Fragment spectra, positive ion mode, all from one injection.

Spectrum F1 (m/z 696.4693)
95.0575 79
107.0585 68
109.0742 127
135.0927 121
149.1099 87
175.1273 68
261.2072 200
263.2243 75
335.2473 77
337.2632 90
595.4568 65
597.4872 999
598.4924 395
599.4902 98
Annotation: A weak lead: PA 34:2, C37H69O8P, [M+Na]+. What was isolated is the M+1 isotope of that ion. Confidence 0.69. Observed at 485 s.

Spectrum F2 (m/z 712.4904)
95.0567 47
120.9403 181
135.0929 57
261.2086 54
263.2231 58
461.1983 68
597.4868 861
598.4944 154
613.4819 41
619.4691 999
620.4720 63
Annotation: Best ion formula, uncertain: C39H71NO8P+. Class: Glycerophospholipids. Confidence 0.86. Observed at 489 s.
Peak assignments: m/z 263.2231 C14H31O4+; m/z 598.4944 C35H69NO4P+; m/z 613.4819 C39H65O5+ loss of H6NO3P; m/z 619.4691 C34H68O7P+ loss of C5H3NO

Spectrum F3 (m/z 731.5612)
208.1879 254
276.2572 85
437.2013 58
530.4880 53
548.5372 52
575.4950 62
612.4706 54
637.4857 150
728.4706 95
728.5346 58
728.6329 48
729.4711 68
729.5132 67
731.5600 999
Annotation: Unassigned. Observed at 469 s.

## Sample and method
Sample origin: Aureoboletus mirabilis
Instrument: impact HD
Study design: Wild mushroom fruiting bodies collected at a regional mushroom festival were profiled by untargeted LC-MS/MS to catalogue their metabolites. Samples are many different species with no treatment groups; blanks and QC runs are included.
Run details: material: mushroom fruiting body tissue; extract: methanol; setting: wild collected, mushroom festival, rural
Title: Mount Pisgah Mushrooms 2019 Samples
